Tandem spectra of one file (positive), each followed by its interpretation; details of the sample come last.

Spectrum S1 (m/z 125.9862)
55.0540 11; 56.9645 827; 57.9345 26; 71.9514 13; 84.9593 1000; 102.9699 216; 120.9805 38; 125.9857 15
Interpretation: Probably not a sample metabolite as such: calcium adduct ion, CaC3H4NO2+. Confidence 0.65. RT 552 s.

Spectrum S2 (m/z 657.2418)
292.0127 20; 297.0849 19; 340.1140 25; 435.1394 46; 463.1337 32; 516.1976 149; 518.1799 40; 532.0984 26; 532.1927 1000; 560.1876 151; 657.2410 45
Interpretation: [2M+Na]+ of C17H19NO5, probably Piperlongumine, COc1cc(C=CC(=O)N2CCC=CC2=O)cc(OC)c1OC. Class: Cinnamic acids and derivatives. This ion alone may not settle the call. Confidence 0.82. RT 554 s.
Peak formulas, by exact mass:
516.1976 C28H31NNaO7+
657.2410 precursor

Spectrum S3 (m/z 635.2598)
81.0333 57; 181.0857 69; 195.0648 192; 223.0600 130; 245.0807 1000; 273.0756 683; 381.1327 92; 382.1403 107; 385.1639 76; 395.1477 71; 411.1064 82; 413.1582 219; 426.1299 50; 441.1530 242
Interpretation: Tentative composition C34H39N2O10+. Confidence 0.68. RT 555 s.
Structure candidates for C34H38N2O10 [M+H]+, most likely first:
Piplartine-dimer A, COc1cc(C2C(C(=O)N3CCC=CC3=O)C(c3cc(OC)c(OC)c(OC)c3)C2C(=O)N2CCC=CC2=O)cc(OC)c1OC, p=35%
something else, p=65%
Peak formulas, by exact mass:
81.0333 C5H5O+
181.0857 C10H13O3+
195.0648 C10H11O4+
223.0600 C11H11O5+
245.0807 C14H13O4+
273.0756 C15H13O5+
381.1327 C22H21O6+
382.1403 C22H22O6+•
385.1639 C22H25O6+
395.1477 C23H23O6+
411.1064 C22H19O8+
413.1582 C23H25O7+
441.1530 C24H25O8+

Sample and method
Organism or sample type: Piper fimbriulatum
Preparation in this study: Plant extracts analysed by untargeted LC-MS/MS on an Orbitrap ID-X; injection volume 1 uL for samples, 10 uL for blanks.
Sample: method: Orbitrap ID-X, LC-MS/MS
Dataset: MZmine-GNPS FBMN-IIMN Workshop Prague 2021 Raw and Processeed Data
